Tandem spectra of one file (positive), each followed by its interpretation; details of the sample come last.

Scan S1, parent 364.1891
81.0698:60(C6H9+) 120.0575:999(C5H11ClN+) 123.1168:146(C9H15+) 364.1880:126(C17H31ClNO5+ (precursor))
-> Likely formula C17H30ClNO5 ([M+H]+, ion C17H31ClNO5+). Estimated probability 0.77. Eluted at 131 s.
Ranked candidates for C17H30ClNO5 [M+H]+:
- 0.18 CC1(C)CC(OC(=O)CCC(=O)OCCO)CC(C)(C)N1CCCl (in silico)
- 0.82 other

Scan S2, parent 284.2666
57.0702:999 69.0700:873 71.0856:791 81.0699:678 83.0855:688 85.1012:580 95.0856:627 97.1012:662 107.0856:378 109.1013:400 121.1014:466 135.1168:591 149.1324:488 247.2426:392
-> Fragments with one fitting formula: 83.0855 C6H11+, 81.0699 C6H9+, 71.0856 C5H11+, 69.0700 C5H9+, 57.0702 C4H9+. Eluted at 131 s.

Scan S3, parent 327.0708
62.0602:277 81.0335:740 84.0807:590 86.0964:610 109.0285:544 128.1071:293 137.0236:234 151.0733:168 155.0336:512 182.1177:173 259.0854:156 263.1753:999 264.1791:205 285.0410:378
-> Fragments with one fitting formula: 109.0285 C6H5O2+, 86.0964 C5H12N+, 84.0807 C5H10N+, 81.0335 C5H5O+, 62.0602 C2H8NO+. Often a marker: 86.0964 (leucine or isoleucine immonium), 84.0807 (lysine or pipecolate immonium); isomers are possible. Eluted at 130 s.

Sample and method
Organism or sample type: Alternaria
Acquired on: Q Exactive
Method: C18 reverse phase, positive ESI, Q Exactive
Extract: ethyl acetate
Material: fungal culture extract
Time: 3 weeks
Dataset: Chemical and Genetic Fungal Diversity
Accession: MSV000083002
